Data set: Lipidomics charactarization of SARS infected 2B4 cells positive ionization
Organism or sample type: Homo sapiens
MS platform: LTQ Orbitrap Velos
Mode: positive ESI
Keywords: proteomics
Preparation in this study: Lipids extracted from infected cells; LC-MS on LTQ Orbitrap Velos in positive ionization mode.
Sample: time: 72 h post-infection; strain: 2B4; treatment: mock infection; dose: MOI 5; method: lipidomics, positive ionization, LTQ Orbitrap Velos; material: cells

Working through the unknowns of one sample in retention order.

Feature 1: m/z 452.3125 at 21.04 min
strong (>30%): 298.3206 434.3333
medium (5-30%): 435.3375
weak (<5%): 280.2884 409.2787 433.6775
The ion is C22H47NO6P+. A better scan would help confirm this. Much of the strong signal is not assigned to this ion.

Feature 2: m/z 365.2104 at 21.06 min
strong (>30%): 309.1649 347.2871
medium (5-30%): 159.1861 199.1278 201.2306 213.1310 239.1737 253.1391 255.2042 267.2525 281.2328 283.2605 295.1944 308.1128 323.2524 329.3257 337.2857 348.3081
Ion formula probably C24H29O3+.

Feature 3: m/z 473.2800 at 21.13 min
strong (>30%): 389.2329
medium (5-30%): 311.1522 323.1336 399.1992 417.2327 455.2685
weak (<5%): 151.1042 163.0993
Mass differences fit H2O to 455.2685. Formula candidates: C30H37N2O3+ (score 0.51, explains 70%). The first would be C30H36N2O3 as [M+H]+. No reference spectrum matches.

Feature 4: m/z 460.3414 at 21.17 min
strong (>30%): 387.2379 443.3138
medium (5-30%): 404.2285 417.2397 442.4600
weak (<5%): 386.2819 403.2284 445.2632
Ion formula probably C28H46NO4+. A better scan would help confirm this.

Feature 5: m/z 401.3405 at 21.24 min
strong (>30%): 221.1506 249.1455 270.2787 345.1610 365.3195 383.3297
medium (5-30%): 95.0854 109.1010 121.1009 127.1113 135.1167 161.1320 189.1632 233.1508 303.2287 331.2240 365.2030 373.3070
The ion is C27H45O2+. Class: Steroids and steroid derivatives. (p = 0.99).
Peaks: 383.3297: C27H43O+ loss of H2O; 365.3195: C27H41+ loss of 2 H2O; 189.1632: C14H21+; 161.1320: C12H17+; 135.1167: C10H15+; 127.1113: C8H15O+; 121.1009: C9H13+; 109.1010: C8H13+; 95.0854: C7H11+
Ranked candidates: alfacalcidol, C=C1C(=CC=C2CCCC3(C)C2CCC3C(C)CCCC(C)C)CC(O)CC1O as [M+H]+, p=0.25; 7alpha,25-dihydroxycholesterol, CC(CCCC(C)(C)O)C1CCC2C3C(O)C=C4CC(O)CCC4(C)C3CCC12C as [M+H-H2O]+, p=0.14; 25-epoxycholesterol, CC(CCC1OC1(C)C)C1CCC2C3CC=C4CC(O)CCC4(C)C3CCC12C as [M+H]+, p=0.10; 3beta-hydroxy-5-cholesten-26-al, CC(C=O)CCCC(C)C1CCC2C3CC=C4CC(O)CCC4(C)C3CCC12C as [M+H]+, p=0.06; CC(CCC(O)C1CC1)C1CCC2C3CC=C4CC(O)CCC4(C)C3CCC12C as [M+H]+, p=0.04; other, p=0.41

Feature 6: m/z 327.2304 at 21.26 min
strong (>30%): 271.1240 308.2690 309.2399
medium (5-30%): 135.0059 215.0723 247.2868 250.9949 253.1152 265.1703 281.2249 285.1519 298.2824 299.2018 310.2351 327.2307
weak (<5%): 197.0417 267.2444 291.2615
Ion formula probably C22H31O2+. A better scan would help confirm this. Much of the strong signal is not assigned to this ion.

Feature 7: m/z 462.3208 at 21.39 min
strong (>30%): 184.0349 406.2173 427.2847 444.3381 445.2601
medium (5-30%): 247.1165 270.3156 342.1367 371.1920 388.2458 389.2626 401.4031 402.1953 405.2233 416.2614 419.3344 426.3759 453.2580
Ion formula probably C27H44NO5+. Much of the strong signal is not assigned to this ion.

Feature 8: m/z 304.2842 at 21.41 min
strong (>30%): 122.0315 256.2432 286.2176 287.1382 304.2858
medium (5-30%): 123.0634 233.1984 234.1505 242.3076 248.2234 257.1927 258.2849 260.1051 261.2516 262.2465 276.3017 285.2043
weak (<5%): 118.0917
The ion is C17H38NO3+. A better scan would help confirm this. Much of the strong signal is not assigned to this ion.

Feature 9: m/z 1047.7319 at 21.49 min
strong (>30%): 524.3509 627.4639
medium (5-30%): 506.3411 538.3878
The ion is C52H109N2O14P2+. A better scan would help confirm this. Much of the strong signal is not assigned to this ion.

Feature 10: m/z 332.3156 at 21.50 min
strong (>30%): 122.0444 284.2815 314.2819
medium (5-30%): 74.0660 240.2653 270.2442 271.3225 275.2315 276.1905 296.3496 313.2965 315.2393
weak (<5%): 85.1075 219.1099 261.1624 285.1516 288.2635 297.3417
The ion is C19H42NO3+. A better scan would help confirm this.

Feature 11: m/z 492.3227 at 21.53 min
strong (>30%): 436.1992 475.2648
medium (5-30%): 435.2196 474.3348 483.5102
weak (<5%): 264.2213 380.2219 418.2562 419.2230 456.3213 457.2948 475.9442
The ion is C28H47NO4P+. Another ion of the same compound would help confirm this. Much of the strong signal is not assigned to this ion.

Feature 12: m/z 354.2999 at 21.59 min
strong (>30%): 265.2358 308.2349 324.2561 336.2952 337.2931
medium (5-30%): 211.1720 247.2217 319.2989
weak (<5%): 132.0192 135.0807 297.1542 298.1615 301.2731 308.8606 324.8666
Ion formula probably C21H40NO3+. Much of the strong signal is not assigned to this ion.

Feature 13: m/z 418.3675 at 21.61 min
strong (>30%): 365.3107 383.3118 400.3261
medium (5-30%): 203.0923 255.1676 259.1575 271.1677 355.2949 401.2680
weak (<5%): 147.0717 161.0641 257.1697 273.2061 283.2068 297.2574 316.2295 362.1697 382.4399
Ion formula probably C27H48NO2+. Much of the strong signal is not assigned to this ion.

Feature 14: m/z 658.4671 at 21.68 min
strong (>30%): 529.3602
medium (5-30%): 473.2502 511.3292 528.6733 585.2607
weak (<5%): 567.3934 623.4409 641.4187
The ion is C39H64NO7+. A better scan would help confirm this. Much of the strong signal is not assigned to this ion.

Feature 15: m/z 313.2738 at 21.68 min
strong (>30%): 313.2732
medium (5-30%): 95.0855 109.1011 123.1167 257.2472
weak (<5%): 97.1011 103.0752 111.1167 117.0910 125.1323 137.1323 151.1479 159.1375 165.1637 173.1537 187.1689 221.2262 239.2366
Likely the lipid MG 16:0 (C19H38O4, [M+H-H2O]+). (p = 0.74).
Peaks: 313.2732: precursor; 257.2472: C16H33O2+ loss of C3H4O; 239.2366: C16H31O+ loss of C3H6O2; 221.2262: C16H29+ loss of C3H8O3; 187.1689: C11H23O2+ loss of C8H14O; 173.1537: C10H21O2+ loss of C9H16O; 165.1637: C12H21+ loss of C7H16O3; 159.1375: C9H19O2+ loss of C10H18O; 151.1479: C11H19+ loss of C8H18O3; 137.1323: C10H17+ loss of C9H20O3; 125.1323: C9H17+ loss of C10H20O3; 123.1167: C9H15+ loss of C10H22O3; 117.0910: C6H13O2+ loss of C13H24O; 111.1167: C8H15+; 109.1011: C8H13+; 103.0752: C5H11O2+; 97.1011: C7H13+; 95.0855: C7H11+
